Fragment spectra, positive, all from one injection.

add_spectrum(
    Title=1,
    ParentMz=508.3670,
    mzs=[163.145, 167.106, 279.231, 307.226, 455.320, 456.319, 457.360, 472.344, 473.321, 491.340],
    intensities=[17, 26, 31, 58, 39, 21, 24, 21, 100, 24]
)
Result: Neutral losses: NH3 to 491.340, 2 H2O to 472.344. No formula scored well. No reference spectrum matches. It comes off at 8.9 min.

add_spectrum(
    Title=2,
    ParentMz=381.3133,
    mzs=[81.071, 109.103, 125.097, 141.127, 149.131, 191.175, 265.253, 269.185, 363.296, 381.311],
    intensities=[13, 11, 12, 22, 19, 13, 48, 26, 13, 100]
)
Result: Best ion formula, uncertain: C27H41O+. A better scan would help confirm this. It comes off at 8.9 min.

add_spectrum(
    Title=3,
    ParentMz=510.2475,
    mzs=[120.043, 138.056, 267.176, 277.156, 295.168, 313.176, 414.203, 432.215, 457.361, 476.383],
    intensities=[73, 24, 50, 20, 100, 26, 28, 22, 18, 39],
    ann=["C7H6NO+", "C7H8NO2+", "C19H23O+", "C20H21O+", "C20H23O2+", "C20H25O3+", "C27H28NO3+ (C2H8O4 lost)", "C27H30NO4+ (C2H6O3 lost)", "", ""]
)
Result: C29H36NO7+; most likely C29H35NO7 as [M+H]+. No structure assigned. Likely class: Prenol lipids. Confidence 0.79. It comes off at 8.9 min.

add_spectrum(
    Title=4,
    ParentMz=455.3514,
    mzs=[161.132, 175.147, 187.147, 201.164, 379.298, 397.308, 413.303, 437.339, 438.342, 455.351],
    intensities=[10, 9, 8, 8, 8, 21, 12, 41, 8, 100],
    ann=["", "C13H19+", "C14H19+", "C15H21+", "C27H39O+ (C3H8O2 lost)", "C27H41O2+ (C3H6O lost)", "C27H41O3+ (C3H6 lost)", "C30H45O2+ (H2O lost)", "", "C30H47O3+ (precursor)"]
)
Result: Composition C30H47O3+; not identified further. A better scan would help confirm this. Confidence 0.90. It comes off at 9.0 min.

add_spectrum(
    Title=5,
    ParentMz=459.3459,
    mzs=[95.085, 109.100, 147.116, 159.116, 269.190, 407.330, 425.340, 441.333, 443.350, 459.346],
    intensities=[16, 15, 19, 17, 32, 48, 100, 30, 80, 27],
    ann=["C7H11+", "C8H13+", "C11H15+", "C12H15+", "C19H25O+", "", "", "C29H45O3+ (H2O lost)", "", "C29H47O4+ (precursor)"]
)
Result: Best ion formula, uncertain: C29H47O4+. Confidence 0.81. It comes off at 9.0 min.

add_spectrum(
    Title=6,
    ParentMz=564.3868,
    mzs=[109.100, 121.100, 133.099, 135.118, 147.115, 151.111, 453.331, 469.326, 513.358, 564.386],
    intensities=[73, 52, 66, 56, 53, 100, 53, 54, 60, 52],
    ann=["C8H13+", "", "", "C10H15+", "C11H15+", "C10H15O+", "C30H45O3+", "C30H45O4+ (C2H9NO3 lost)", "", "C32H54NO7+ (precursor)"]
)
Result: Best ion formula, uncertain: C32H54NO7+. A better scan would help confirm this. Confidence 0.57. It comes off at 9.0 min.

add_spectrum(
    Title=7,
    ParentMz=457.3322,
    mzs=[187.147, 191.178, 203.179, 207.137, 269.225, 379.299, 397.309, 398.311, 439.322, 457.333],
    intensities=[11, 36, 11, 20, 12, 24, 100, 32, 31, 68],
    ann=["C14H19+", "C14H23+", "C15H23+", "C13H19O2+", "C20H29+", "C27H39O+ (C2H6O3 lost)", "C27H41O2+ (C2H4O2 lost)", "", "C29H43O3+ (H2O lost)", "C29H45O4+ (precursor)"]
)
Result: Best ion formula, uncertain: C29H45O4+. Confidence 0.87. It comes off at 9.0 min.

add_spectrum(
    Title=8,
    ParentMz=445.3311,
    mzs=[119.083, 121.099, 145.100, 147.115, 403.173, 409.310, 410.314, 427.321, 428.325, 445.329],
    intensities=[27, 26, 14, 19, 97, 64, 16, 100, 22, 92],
    ann=["", "", "C11H13+", "C11H15+", "", "C28H41O2+ (2 H2O lost)", "", "C28H43O3+ (H2O lost)", "", "C28H45O4+ (precursor)"]
)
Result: Best ion formula, uncertain: C28H45O4+. Confidence 0.81. It comes off at 9.1 min.

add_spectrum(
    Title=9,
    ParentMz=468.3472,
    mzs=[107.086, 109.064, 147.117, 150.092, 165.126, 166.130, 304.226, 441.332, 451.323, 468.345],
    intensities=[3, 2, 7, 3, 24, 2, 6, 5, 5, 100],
    ann=["C8H11+", "C7H9O+", "C11H15+", "C9H12NO+", "C11H17O+", "", "C19H30NO2+", "C29H45O3+ (HCN lost)", "C30H43O3+ (NH3 lost)", "C30H46NO3+ (precursor)"]
)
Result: Best ion formula, uncertain: C30H46NO3+. Another ion of the same compound would help confirm this. Confidence 0.70. It comes off at 9.1 min.

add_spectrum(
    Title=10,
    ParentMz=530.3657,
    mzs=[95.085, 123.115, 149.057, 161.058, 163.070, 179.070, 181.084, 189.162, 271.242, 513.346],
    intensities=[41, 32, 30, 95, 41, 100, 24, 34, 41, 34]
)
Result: No formula scored well. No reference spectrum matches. It comes off at 9.1 min.

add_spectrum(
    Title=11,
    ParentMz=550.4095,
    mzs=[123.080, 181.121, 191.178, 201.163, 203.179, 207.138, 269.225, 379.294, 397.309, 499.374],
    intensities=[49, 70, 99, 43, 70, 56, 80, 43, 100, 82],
    ann=["C8H11O+", "C11H17O2+", "C14H23+", "C15H21+", "C15H23+", "C13H19O2+", "C20H29+", "", "", ""]
)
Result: Best ion formula, uncertain: C32H56NO6+. A better scan would help confirm this. Confidence 0.87. It comes off at 9.1 min.

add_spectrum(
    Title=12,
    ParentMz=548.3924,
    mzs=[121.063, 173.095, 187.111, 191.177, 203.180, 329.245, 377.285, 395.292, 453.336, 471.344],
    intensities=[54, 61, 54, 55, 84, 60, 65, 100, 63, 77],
    ann=["C8H9O+", "C12H13O+", "C13H15O+", "C14H23+", "C15H23+", "C22H33O2+", "C20H41O6+", "", "C30H45O3+ (C2H9NO3 lost)", "C30H47O4+ (C2H7NO2 lost)"]
)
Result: C32H54NO6+; most likely C32H50O6 as [M+NH4]+. No structure assigned. Confidence 0.81. It comes off at 9.1 min.

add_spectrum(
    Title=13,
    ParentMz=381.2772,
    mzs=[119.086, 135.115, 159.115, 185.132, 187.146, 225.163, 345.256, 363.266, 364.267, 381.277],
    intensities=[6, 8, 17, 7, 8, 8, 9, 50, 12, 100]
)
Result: Neutral losses: H2O to 363.266, 2 H2O to 345.256. Candidate ion formulas, none certain: C26H37O2+ (score 0.64, explains 78%); C21H37N2O4+ (score 0.30, explains 91%). If C26H37O2+: fragments: 363.266 C26H35O+, 345.256 C26H33+, 225.163 C17H21+, 187.146 C14H19+, 185.132 C14H17+, 159.115 C12H15+, 135.115 C10H15+, 119.086 C9H11+. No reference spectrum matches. It comes off at 9.1 min.

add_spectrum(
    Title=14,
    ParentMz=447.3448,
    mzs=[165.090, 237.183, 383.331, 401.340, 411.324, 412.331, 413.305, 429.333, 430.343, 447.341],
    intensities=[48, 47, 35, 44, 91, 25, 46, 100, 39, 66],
    ann=["C10H13O2+", "C15H25O2+", "C27H43O+ (CH2O2 + H2O lost)", "C27H45O2+ (CH2O2 lost)", "C28H43O2+ (2 H2O lost)", "", "C27H41O3+ (CH6O lost)", "C28H45O3+ (H2O lost)", "", "C28H47O4+ (precursor)"]
)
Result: Best ion formula, uncertain: C28H47O4+. Confidence 0.84. It comes off at 9.2 min.

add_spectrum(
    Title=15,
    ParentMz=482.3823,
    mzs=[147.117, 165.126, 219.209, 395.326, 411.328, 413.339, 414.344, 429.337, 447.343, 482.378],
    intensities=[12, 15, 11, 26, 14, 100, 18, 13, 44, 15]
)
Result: C28H52NO5+; most likely C28H48O5 as [M+NH4]+. No structure assigned. It comes off at 9.2 min.

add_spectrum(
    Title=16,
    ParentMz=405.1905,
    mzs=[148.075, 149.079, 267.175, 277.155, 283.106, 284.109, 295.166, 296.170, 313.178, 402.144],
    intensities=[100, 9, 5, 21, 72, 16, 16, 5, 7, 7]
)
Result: Reads as metal adduct ion. Confidence 0.57. It comes off at 9.2 min.

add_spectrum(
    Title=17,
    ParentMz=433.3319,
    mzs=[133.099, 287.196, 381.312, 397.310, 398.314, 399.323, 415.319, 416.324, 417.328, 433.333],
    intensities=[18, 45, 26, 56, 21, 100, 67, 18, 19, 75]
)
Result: Composition C27H45O4+; not identified further. It comes off at 9.2 min.

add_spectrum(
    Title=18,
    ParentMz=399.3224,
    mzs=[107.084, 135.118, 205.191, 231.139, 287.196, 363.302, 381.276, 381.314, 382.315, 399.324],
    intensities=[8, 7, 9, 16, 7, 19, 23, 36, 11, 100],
    ann=["C8H11+", "C10H15+", "", "C15H19O2+", "", "C27H39+ (2 H2O lost)", "", "C27H41O+ (H2O lost)", "", "C27H43O2+ (precursor)"]
)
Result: Composition C27H43O2+; not identified further. A better scan would help confirm this. Confidence 0.96. It comes off at 9.2 min.
Possible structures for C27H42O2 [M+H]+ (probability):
  CC1(C)C(=O)CCC2(C)C1CCC1(C)C2CCC2C3CCCC3(C=O)CCC21C: 0.07
  CC1(C)CCC23CCC4(C)C(CCC5C6(C)CCC(=O)C6CCC54C)C2C1OC3: 0.03
  not listed: 0.90

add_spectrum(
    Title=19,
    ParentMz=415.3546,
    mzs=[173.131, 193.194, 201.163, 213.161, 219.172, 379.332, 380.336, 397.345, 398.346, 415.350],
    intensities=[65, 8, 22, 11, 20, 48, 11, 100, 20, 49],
    ann=["C13H17+", "C14H25+", "C15H21+", "C16H21+", "C15H23O+", "C28H43+ (2 H2O lost)", "", "C28H45O+ (H2O lost)", "", ""]
)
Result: Best ion formula, uncertain: C28H47O2+. A better scan would help confirm this. Confidence 0.55. It comes off at 9.2 min.

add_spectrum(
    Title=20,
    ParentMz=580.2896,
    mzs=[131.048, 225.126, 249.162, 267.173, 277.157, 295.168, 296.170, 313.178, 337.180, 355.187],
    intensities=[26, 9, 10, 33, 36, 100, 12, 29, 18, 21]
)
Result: Candidate ion formulas, none certain: C33H42NO8+ (score 0.18, explains 100%). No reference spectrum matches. It comes off at 9.2 min.

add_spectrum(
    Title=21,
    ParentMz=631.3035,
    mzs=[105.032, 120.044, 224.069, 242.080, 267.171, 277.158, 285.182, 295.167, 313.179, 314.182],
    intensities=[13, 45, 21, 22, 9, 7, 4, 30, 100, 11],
    ann=["C7H5O+", "C7H6NO+", "C14H10NO2+", "C14H12NO3+", "", "C20H21O+", "", "", "", ""]
)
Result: C36H43N2O8+; most likely C36H39NO8 as [M+NH4]+. No structure assigned. Likely class: Prenol lipids. Confidence 0.85. It comes off at 9.3 min.

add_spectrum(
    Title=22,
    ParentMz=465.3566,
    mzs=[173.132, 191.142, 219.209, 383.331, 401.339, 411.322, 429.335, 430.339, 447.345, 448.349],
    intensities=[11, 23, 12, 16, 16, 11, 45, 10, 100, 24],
    ann=["C13H17+", "C13H19O+", "C16H27+", "C27H43O+ (CH6O4 lost)", "C27H45O2+ (CH2O2 + H2O lost)", "C28H43O2+ (3 H2O lost)", "C28H45O3+ (2 H2O lost)", "", "C28H47O4+ (H2O lost)", ""]
)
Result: C28H49O5+; most likely C28H48O5 as [M+H]+. No structure assigned. Confidence 0.79. It comes off at 9.3 min.

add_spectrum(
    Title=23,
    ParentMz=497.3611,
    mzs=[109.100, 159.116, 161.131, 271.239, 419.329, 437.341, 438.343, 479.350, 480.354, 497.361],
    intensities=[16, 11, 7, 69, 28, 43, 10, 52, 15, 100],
    ann=["C8H13+", "C12H15+", "", "C20H31+", "C30H43O+ (C2H6O3 lost)", "C30H45O2+ (C2H4O2 lost)", "", "C32H47O3+ (H2O lost)", "", "C32H49O4+ (precursor)"]
)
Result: Best ion formula, uncertain: C32H49O4+. Confidence 0.70. It comes off at 9.3 min.

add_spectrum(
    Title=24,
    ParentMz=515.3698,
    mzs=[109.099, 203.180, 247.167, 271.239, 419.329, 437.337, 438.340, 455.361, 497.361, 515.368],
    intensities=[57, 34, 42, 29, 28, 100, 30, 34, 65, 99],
    ann=["C8H13+", "C15H23+", "C16H23O2+", "C20H31+", "C30H43O+ (C2H8O4 lost)", "C30H45O2+ (C2H6O3 lost)", "", "", "C32H49O4+ (H2O lost)", "C32H51O5+ (precursor)"]
)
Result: Best ion formula, uncertain: C32H51O5+. A better scan would help confirm this. Confidence 0.67. It comes off at 9.3 min.

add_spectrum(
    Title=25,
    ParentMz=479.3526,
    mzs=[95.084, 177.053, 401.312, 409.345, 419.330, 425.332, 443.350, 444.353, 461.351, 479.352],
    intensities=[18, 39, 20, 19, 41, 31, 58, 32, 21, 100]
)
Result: Best ion formula, uncertain: C30H48NaO3+. Another ion of the same compound would help confirm this. Confidence 0.82. It comes off at 9.3 min.

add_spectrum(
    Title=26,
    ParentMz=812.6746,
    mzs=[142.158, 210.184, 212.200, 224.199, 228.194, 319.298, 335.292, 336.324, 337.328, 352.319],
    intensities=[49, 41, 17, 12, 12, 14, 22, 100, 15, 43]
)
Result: Low-mass fragments fit 142.158 C9H20N+. No formula scored well. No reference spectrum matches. It comes off at 9.4 min.

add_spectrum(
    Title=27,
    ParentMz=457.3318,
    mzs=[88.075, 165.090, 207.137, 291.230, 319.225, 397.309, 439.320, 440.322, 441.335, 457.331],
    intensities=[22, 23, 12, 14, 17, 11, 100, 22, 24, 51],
    ann=["", "C10H13O2+", "C13H19O2+", "C19H31O2+", "C20H31O3+", "C27H41O2+ (C2H4O2 lost)", "C29H43O3+ (H2O lost)", "", "", "C29H45O4+ (precursor)"]
)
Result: Best ion formula, uncertain: C29H45O4+. Confidence 0.81. It comes off at 9.4 min.

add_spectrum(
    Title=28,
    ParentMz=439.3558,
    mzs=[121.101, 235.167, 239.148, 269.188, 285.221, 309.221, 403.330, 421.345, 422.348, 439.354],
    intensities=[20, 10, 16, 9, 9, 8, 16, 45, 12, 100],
    ann=["", "C15H23O2+", "", "C19H25O+", "C20H29O+", "C22H29O+", "C30H43+ (2 H2O lost)", "C30H45O+ (H2O lost)", "", "C30H47O2+ (precursor)"]
)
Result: Composition C30H47O2+; not identified further. A better scan would help confirm this. Confidence 0.95. It comes off at 9.4 min.

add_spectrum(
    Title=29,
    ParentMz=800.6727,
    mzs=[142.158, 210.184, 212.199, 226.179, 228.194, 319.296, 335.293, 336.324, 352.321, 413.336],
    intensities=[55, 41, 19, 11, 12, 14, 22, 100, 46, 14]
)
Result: Low-mass fragments fit 142.158 C9H20N+. No formula scored well. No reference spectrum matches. It comes off at 9.5 min.

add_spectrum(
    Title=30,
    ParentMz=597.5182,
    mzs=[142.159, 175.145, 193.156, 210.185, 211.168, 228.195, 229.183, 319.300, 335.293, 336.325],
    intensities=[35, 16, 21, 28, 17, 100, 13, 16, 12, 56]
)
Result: Low-mass fragments fit 142.159 C9H20N+. Candidate ion formulas, none certain: C35H69N2O5+ (score 0.29, explains 92%). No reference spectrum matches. It comes off at 9.5 min.

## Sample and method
Organism or sample type: Euphorbia milii
Mass spectrometer: Maxis II q-TOF
Study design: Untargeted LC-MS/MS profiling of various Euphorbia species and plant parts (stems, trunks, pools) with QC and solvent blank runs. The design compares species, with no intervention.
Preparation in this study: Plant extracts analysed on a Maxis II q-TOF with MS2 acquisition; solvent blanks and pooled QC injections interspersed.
Data set: Various plant parts
MassIVE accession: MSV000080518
